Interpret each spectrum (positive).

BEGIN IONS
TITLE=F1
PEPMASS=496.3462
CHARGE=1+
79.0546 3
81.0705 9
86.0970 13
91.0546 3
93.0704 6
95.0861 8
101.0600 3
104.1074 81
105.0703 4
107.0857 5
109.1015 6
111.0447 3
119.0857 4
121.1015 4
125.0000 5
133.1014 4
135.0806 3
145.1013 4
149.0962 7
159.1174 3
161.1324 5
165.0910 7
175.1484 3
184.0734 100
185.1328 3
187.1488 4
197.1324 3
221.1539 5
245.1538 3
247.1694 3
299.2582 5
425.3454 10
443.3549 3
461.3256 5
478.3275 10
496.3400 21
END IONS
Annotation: Formula candidates: C28H50NO4S+ (score 0.58, explains 88%). If right, neutral C28H49NO4S, [M+H]+. Assuming C28H50NO4S+: peaks explained: 425.3454 C26H49O2S+, 299.2582 C18H35O3+, 221.1539 C14H21O2+, 165.0910 C10H13O2+, 161.1324 C12H17+, 149.0962 C10H13O+, 121.1015 C9H13+, 119.0857 C9H11+, 109.1015 C8H13+, 107.0857 C8H11+, 104.1074 C5H14NO+, 95.0861 C7H11+, 93.0704 C7H9+, 86.0970 C5H12N+, 81.0705 C6H9+. RT = 7.9 min

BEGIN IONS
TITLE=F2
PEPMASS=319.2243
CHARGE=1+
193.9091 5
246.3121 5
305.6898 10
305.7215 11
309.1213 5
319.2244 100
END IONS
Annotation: Composition C18H32NaO3+; not identified further. This ion alone may not settle the call. RT = 8.1 min

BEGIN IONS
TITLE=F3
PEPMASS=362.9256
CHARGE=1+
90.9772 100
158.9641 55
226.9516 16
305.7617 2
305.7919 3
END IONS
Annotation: Probably not a sample metabolite as such: salt cluster ion, C5H5O10Na6+. RT = 1.0 min

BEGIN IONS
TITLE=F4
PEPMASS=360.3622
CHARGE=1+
91.0548 40 C7H7+
97.1017 1
109.1013 2 C8H13+
155.1069 3
157.1220 1
163.1116 1
173.1179 2
187.1336 1
193.1227 2
211.1328 2
225.1484 1
257.1902 1
268.2999 23 C18H38N+
275.2028 1
293.2117 3
305.6660 1
305.7002 2
305.7296 2
307.2276 1
325.2369 1
360.3626 100 precursor
END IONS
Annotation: [M]+ of C25H46N; probably Cetalkonium, CCCCCCCCCCCCCCCC[N+](C)(C)Cc1ccccc1 or a near isomer. Likely class: Benzene and substituted derivatives. RT = 7.5 min.
Chance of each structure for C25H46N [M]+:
  Cetalkonium, CCCCCCCCCCCCCCCC[N+](C)(C)Cc1ccccc1 (0.44)
  benzyl-ethyl-methyl-pentadecylazanium, CCCCCCCCCCCCCCC[N+](C)(CC)Cc1ccccc1 (0.07)
  other (0.49)

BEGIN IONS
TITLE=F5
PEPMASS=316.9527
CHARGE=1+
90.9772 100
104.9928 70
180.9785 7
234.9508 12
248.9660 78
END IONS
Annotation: Reads as inorganic or metal-containing ion. RT = 1.0 min

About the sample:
Species: Mus musculus
Acquired on: Q Exactive
Study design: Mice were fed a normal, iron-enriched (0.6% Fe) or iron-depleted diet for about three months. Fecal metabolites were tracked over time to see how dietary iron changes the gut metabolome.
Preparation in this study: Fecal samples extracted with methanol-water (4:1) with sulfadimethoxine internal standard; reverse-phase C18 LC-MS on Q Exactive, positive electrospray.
Time: day 68
Material: feces
Extract: methanol-water (4:1)
Health: healthy
Method: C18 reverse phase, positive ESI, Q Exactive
Treatment: iron-enriched diet (0.6% Fe)
Title: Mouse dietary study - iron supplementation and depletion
